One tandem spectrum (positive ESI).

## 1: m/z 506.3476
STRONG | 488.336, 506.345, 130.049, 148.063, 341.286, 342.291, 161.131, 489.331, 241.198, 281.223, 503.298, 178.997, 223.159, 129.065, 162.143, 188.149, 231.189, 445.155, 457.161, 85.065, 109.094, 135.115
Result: Tentative composition C29H48NO6+. Elutes at 5.3 min.

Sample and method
Species: Homo sapiens
Mass spectrometer: maXis impact HD
Material: stool (fecal swab)
Extract: 90% ethanol-water
Method: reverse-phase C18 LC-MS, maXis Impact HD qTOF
Title: American Gut Phase 1 - Metabolomics
Tags: human, stool, fecal, metabolome
